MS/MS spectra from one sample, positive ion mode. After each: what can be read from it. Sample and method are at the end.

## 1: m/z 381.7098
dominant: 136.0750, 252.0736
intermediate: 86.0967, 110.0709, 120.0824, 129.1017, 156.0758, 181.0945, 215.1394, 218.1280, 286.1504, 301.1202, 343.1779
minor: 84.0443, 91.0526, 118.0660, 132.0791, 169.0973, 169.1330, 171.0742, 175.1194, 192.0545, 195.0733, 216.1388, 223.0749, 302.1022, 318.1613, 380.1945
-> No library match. Formula: undetermined. Small ions: 156.0758 C6H10N3O2+, 86.0967 C5H12N+, 84.0443 C4H6NO+. Possible markers: 86.0967 (leucine or isoleucine immonium). RT = 1.7 min

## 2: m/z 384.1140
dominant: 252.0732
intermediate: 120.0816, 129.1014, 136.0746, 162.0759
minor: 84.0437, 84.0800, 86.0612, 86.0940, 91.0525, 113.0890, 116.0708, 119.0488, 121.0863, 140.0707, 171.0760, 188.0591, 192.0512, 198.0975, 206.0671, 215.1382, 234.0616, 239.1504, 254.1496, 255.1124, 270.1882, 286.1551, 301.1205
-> [M+H]+ of C14H17N5O8, probably S-N6-succinyladenosine, O=C(O)CC(Nc1ncnc2c1ncn2C1OC(CO)C(O)C1O)C(=O)O. RT = 1.7 min.
Structure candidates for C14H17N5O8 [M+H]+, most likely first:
- S-N6-succinyladenosine, O=C(O)CC(Nc1ncnc2c1ncn2C1OC(CO)C(O)C1O)C(=O)O: 0.76
- none of these: 0.24
Peak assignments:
- 84.0437 C4H6NO+
- 84.0800 C5H10N+
- 116.0708 C5H10NO2+
- 119.0488 C8H7O+
- 129.1014 C6H13N2O+
- 136.0746 C8H10NO+
- 140.0707 C7H10NO2+
- 171.0760 C7H11N2O3+
- 192.0512 C7H6N5O2+
- 206.0671 C8H8N5O2+
- 234.0616 C9H8N5O3+

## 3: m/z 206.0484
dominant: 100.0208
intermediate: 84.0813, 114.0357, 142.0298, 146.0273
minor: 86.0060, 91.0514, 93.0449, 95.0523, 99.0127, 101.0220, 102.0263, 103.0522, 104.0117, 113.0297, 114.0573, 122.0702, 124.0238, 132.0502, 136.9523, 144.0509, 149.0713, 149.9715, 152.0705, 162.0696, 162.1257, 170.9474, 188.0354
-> Ion C7H12NO4S+, likely [M+H]+ of C7H11NO4S; structure open. RT = 1.7 min.
Structure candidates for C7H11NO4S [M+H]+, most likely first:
- Dacisteine, CC(=O)NC(CSC(C)=O)C(=O)O: 0.07
- dimethyl 1,3-thiazolidine-2,4-dicarboxylate, COC(=O)C1CSC(C(=O)OC)N1: 0.03
- none of these: 0.90
Peak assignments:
- 84.0813 C5H10N+
- 86.0060 C3H4NS+
- 100.0208 C4H6NS+
- 146.0273 C5H8NO2S+ (loss of C2H4O2)

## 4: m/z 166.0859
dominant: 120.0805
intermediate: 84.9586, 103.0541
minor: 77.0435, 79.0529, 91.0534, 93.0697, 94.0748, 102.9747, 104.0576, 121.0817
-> [M+H]+ of C9H11NO2, probably Phenylalanine, NC(Cc1ccccc1)C(=O)O. Class: Carboxylic acids and derivatives. A better scan would help confirm this. RT = 1.8 min.
Structure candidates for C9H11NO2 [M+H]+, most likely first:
- Phenylalanine, NC(Cc1ccccc1)C(=O)O: 0.85
- none of these: 0.15
Peak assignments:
- 93.0697 C7H9+ (loss of C2H3NO2)
- 103.0541 C8H7+ (loss of CH5NO2)
- 120.0805 C8H10N+ phenylalanine immonium

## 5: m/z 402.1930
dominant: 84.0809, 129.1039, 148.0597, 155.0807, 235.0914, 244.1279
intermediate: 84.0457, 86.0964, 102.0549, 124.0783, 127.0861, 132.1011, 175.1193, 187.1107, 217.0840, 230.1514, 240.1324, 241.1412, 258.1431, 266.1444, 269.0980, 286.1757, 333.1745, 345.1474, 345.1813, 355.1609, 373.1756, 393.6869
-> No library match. Formula: undetermined. Small ions: 102.0549 C4H8NO2+, 86.0964 C5H12N+, 84.0809 C5H10N+. Possible markers: 86.0964 (leucine or isoleucine immonium), 84.0809 (lysine or pipecolate immonium). RT = 1.8 min

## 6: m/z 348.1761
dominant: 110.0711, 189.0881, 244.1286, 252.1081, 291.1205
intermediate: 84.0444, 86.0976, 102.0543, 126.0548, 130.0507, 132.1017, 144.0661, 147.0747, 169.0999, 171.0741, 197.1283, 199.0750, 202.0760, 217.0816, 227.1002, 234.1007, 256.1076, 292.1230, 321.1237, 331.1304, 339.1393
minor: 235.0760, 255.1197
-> Ion formula probably C14H26N3O7+. A better scan would help confirm this. RT = 1.8 min.
Peak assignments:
- 84.0444 C4H6NO+
- 102.0543 C4H8NO2+
- 110.0711 C5H8N3+
- 126.0548 C6H8NO2+
- 132.1017 C6H14NO2+
- 169.0999 C13H13+
- 189.0881 C10H11N3O+•
- 197.1283 C10H17N2O2+
- 199.0750 C13H11O2+
- 217.0816 C8H13N2O5+
- 244.1286 C10H18N3O4+
- 252.1081 C9H18NO7+ (loss of C5H8N2)
- 255.1197 C11H17N3O4+•

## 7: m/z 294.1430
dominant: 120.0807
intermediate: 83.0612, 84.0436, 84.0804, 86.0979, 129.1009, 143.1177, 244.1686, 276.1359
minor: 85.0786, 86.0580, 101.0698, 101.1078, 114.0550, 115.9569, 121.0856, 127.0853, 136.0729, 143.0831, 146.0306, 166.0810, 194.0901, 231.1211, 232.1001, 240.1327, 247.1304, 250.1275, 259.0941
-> Ion C14H20N3O4+, likely [M+H]+ of C14H19N3O4; structure open. A better scan would help confirm this. RT = 1.8 min.
Structure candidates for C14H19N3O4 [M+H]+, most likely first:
- Gln-Phe, NC(=O)CCC(N)C(=O)NC(Cc1ccccc1)C(=O)O: 0.19
- NC(=O)C(Cc1ccccc1)NC(=O)CCC(N)C(=O)O: 0.03
- none of these: 0.78
Peak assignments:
- 84.0436 C4H6NO+
- 84.0804 C5H10N+
- 101.0698 C4H9N2O+
- 101.1078 C5H13N2+
- 114.0550 C5H8NO2+
- 120.0807 C8H10N+
- 127.0853 C6H11N2O+
- 129.1009 C6H13N2O+
- 143.1177 C7H15N2O+
- 166.0810 C4H12N3O4+
- 240.1327 C11H18N3O3+ (loss of C3H2O)
- 247.1304 C13H17N3O2+•

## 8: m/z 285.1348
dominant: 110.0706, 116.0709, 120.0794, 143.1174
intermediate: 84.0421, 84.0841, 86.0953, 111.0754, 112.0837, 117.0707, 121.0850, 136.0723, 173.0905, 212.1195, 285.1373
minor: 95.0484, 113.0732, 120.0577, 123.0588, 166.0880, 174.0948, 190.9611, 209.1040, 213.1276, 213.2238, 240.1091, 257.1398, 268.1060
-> Ion C15H17N4O2+, likely [M+H]+ of C15H16N4O2; structure open. A better scan would help confirm this. RT = 1.8 min.
Structure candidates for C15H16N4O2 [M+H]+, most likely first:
- CYCLO(-HIS-PHE), O=C1NC(Cc2cnc[nH]2)C(=O)NC1Cc1ccccc1: 0.16
- none of these: 0.84
Peak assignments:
- 86.0953 C5H12N+
- 95.0484 C6H7O+
- 110.0706 C5H8N3+
- 116.0709 C5H10NO2+
- 120.0794 C8H10N+
- 257.1398 C14H17N4O+ (loss of CO)
- 268.1060 C15H14N3O2+ (loss of NH3)

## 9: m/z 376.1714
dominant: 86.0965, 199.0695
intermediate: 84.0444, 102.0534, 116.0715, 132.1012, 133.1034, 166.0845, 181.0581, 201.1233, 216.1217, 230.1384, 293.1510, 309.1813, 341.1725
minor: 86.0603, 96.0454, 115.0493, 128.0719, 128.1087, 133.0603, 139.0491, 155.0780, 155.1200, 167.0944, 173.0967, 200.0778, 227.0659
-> Ion formula probably C15H26N3O8+. RT = 1.9 min.
Structure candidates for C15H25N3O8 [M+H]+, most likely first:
- Glu-Asp-Leu, CC(C)CC(NC(=O)C(CC(=O)O)NC(=O)C(N)CCC(=O)O)C(=O)O: 0.15
- Asp-Glu-Leu, CC(C)CC(NC(=O)C(CCC(=O)O)NC(=O)C(N)CC(=O)O)C(=O)O: 0.08
- Glu-Asp-Ile, CCC(C)C(NC(=O)C(CC(=O)O)NC(=O)C(N)CCC(=O)O)C(=O)O: 0.07
- Asp-Glu-Ile, CCC(C)C(NC(=O)C(CCC(=O)O)NC(=O)C(N)CC(=O)O)C(=O)O: 0.06
- none of these: 0.64
Peak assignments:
- 84.0444 C4H6NO+
- 86.0603 C4H8NO+
- 86.0965 C5H12N+
- 115.0493 C4H7N2O2+
- 132.1012 C6H14NO2+
- 133.0603 C4H9N2O3+
- 139.0491 C6H7N2O2+
- 199.0695 C8H11N2O4+
- 200.0778 C8H12N2O4+•
- 201.1233 C9H17N2O3+
- 216.1217 C10H18NO4+
- 227.0659 C9H11N2O5+
- 230.1384 C11H20NO4+

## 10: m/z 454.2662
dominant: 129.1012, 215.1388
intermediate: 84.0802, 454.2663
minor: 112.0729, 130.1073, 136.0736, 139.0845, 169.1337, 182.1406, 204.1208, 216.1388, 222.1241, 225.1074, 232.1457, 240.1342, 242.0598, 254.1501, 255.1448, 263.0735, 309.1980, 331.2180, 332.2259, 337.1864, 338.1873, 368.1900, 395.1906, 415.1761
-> Ion C21H36N5O6+, likely [M+H]+ of C21H35N5O6; structure open. Class: Polypeptides. A better scan would help confirm this. RT = 1.9 min.
Structure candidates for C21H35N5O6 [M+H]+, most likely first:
- CC(C)C(NC(=O)C1CCCN1C(=O)C(CCCCN)NC(=O)C1CCC(=O)N1)C(=O)O (in silico): 0.20
- none of these: 0.80
Peak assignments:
- 84.0802 C5H10N+
- 129.1012 C6H13N2O+
- 169.1337 C9H17N2O+
- 215.1388 C10H19N2O3+
- 225.1074 C7H17N2O6+
- 240.1342 C11H18N3O3+
- 255.1448 C11H19N4O3+
- 337.1864 C16H25N4O4+
- 368.1900 C16H26N5O5+ (loss of C5H10O)
- 395.1906 C18H27N4O6+ (loss of C3H9N)
- 454.2663 C21H36N5O6+ precursor

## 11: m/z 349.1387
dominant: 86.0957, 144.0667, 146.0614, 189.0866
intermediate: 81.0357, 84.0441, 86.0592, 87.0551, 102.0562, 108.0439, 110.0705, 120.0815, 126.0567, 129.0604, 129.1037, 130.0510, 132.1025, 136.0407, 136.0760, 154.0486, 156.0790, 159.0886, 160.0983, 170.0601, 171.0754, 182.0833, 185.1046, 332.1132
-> Ion formula probably C17H21N2O6+. RT = 1.9 min.
Structure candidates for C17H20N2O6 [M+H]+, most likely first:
- CC(=O)NC1C(Oc2cccc3cccnc23)OC(CO)C(O)C1O: 0.32
- none of these: 0.68
Peak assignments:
- 84.0441 C4H6NO+
- 86.0592 C4H8NO+
- 86.0957 C5H12N+
- 87.0551 C3H7N2O+
- 108.0439 C6H6NO+
- 136.0760 C8H10NO+
- 144.0667 C9H8N2+•
- 154.0486 C7H8NO3+
- 160.0983 C10H12N2+•
- 170.0601 C11H8NO+
- 171.0754 C7H11N2O3+
- 182.0833 C12H10N2+•
- 189.0866 C7H13N2O4+
- 332.1132 C17H18NO6+ (loss of NH3)

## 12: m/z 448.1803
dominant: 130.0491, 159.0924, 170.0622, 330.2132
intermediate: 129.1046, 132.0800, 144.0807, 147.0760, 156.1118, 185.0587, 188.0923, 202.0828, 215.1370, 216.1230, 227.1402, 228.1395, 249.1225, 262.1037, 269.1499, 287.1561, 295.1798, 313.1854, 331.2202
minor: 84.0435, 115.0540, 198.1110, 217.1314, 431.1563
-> Ion formula probably C20H26N5O7+. A better scan would help confirm this. RT = 1.9 min.
Structure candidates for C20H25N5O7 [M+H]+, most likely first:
- NC(=O)CCC(NC(=O)C(CC(=O)O)NC(=O)C(N)Cc1c[nH]c2ccccc12)C(=O)O: 0.14
- NC(=O)CC(NC(=O)C(CCC(=O)O)NC(=O)C(N)Cc1c[nH]c2ccccc12)C(=O)O: 0.07
- NC(=O)CC(NC(=O)C(Cc1c[nH]c2ccccc12)NC(=O)C(N)CCC(=O)O)C(=O)O: 0.03
- none of these: 0.76
Peak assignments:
- 84.0435 C4H6NO+
- 115.0540 C9H7+
- 130.0491 C5H8NO3+
- 132.0800 C9H10N+
- 144.0807 C10H10N+
- 147.0760 C5H11N2O3+
- 156.1118 C7H14N3O+
- 185.0587 C12H9O2+
- 188.0923 C9H10N5+
- 198.1110 C10H16NO3+
- 217.1314 C11H15N5+•
- 227.1402 C14H17N3+•
- 249.1225 C13H17N2O3+
- 269.1499 C13H21N2O4+
- 295.1798 C19H23N2O+
- 431.1563 C20H23N4O7+ (loss of NH3)

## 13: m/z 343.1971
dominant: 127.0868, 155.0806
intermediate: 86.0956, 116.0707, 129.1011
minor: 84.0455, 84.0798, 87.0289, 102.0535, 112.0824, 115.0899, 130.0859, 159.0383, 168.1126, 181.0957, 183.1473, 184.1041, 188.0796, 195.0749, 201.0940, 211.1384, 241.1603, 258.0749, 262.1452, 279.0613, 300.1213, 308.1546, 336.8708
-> Ion formula probably C15H27N4O5+. A better scan would help confirm this. RT = 1.9 min.
Peak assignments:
- 84.0798 C5H10N+
- 86.0956 C5H12N+
- 116.0707 C5H10NO2+
- 127.0868 C6H11N2O+
- 129.1011 C6H13N2O+
- 130.0859 C6H12NO2+
- 155.0806 C7H11N2O2+
- 168.1126 C8H14N3O+
- 181.0957 C9H13N2O2+
- 195.0749 C9H11N2O3+
- 211.1384 C6H19N4O4+

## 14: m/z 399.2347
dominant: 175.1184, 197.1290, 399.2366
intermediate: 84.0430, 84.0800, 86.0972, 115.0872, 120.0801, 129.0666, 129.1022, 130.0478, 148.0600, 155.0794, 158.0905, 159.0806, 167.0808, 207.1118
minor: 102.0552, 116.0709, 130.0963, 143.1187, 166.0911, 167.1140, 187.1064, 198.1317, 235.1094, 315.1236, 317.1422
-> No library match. Formula: undetermined. Small ions: 130.0963 C5H12N3O+, 129.1022 C6H13N2O+, 120.0801 C8H10N+, 116.0709 C5H10NO2+, 102.0552 C4H8NO2+, 84.0800 C5H10N+. Possible markers: 120.0801 (phenylalanine immonium), 84.0800 (lysine or pipecolate immonium). RT = 1.9 min

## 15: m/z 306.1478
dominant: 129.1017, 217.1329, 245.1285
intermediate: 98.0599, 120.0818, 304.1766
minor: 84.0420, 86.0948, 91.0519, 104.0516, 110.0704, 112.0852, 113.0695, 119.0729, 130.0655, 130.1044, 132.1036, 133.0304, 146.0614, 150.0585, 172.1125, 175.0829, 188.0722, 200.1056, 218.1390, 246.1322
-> Ion formula probably C12H24N3O4S+. A better scan would help confirm this. RT = 2.0 min

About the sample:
Source: Bacteroides fragilis
Acquired on: maXis
Method: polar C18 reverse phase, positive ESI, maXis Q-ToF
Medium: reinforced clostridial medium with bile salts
Material: bacterial culture
Extract: methanol
Time: 72 h anaerobic incubation
Strain: Bacteroides fragilis CL07T12C05
Study: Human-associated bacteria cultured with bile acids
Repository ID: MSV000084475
